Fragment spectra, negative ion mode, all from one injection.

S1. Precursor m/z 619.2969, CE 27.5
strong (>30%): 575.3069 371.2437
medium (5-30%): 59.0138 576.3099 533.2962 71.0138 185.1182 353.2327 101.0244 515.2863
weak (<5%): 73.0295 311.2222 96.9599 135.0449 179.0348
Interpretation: Likely formula C29H48O14 ([M-H]-, ion C29H47O14-).

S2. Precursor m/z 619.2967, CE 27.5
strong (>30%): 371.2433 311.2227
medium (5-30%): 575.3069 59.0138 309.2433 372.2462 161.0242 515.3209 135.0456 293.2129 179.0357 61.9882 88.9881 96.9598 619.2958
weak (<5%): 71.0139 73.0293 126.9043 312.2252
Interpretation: Ion formula probably C29H47O14-.

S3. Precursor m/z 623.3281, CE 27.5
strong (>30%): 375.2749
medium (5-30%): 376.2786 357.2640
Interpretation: Likely formula C29H52O14 ([M-H]-, ion C29H51O14-).

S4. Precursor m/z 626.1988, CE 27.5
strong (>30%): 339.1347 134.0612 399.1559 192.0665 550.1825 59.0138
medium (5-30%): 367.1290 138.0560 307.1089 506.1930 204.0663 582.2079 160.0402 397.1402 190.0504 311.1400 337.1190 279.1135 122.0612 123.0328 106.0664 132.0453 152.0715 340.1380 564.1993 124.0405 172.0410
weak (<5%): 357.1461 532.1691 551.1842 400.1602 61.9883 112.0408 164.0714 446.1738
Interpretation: Fragments with one fitting formula: 134.0612 C8H8NO-, 124.0405 C6H6NO2-, 122.0612 C7H8NO-, 106.0664 C7H8N-, 59.0138 C2H3O2-.

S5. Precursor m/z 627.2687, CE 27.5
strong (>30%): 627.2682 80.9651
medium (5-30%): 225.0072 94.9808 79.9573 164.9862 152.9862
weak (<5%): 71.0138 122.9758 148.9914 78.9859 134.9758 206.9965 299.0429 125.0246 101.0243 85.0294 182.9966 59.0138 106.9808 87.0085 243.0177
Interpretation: Likely formula C27H48O14S ([M-H]-, ion C27H47O14S-).
Peaks: 627.2682 C27H47O14S- (precursor); 299.0429 C12H11O9-; 182.9966 C4H7O6S-; 164.9862 C4H5O5S-; 152.9862 C3H5O5S-; 148.9914 C4H5O4S-; 134.9758 C3H3O4S-; 125.0246 C6H5O3-; 122.9758 C2H3O4S-; 106.9808 C2H3O3S-; 101.0243 C4H5O3-; 94.9808 CH3O3S-; 87.0085 C3H3O3-; 85.0294 C4H5O2-; 80.9651 HO3S-; 78.9859 CH3O2S-; 71.0138 C3H3O2-; 59.0138 C2H3O2-

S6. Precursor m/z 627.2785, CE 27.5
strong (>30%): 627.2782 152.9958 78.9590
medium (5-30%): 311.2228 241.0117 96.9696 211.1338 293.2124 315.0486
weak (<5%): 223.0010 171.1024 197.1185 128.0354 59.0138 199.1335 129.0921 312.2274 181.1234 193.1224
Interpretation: Tentatively the lipid LPI 18:2;O2 (C27H49O14P, [M-H]-).
Peaks: 627.2782 C27H48O14P- (precursor); 293.2124 C18H29O3-; 211.1338 C12H19O3-; 197.1185 C11H17O3-; 181.1234 C11H17O2-; 171.1024 C9H15O3-; 152.9958 C3H6O5P-; 129.0921 C7H13O2-; 96.9696 H2O4P-; 78.9590 O3P-; 59.0138 C2H3O2-

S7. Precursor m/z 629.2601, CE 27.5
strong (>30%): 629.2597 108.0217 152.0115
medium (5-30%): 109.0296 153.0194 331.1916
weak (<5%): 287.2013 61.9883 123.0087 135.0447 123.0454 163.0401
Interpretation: Ion formula probably C33H41O12-.
Peaks: 629.2597 C33H41O12- (precursor); 331.1916 C20H27O4-; 163.0401 C9H7O3-; 153.0194 C7H5O4-; 152.0115 C7H4O4-•; 135.0447 C8H7O2-; 123.0454 C7H7O2-; 109.0296 C6H5O2-; 108.0217 C6H4O2-•

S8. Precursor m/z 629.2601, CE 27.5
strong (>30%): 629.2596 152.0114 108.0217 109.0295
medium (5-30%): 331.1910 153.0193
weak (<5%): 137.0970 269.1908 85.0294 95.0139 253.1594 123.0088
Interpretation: Ion formula probably C33H41O12-.
Peaks: 629.2596 C33H41O12- (precursor); 153.0193 C7H5O4-; 152.0114 C7H4O4-•; 137.0970 C9H13O-; 109.0295 C6H5O2-; 108.0217 C6H4O2-•; 95.0139 C5H3O2-; 85.0294 C4H5O2-

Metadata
Species named by the depositors: Canna indica
Instrument: Q Exactive
Study: Reference metabolome of Canna indica, several tissues, redundant spectra removed
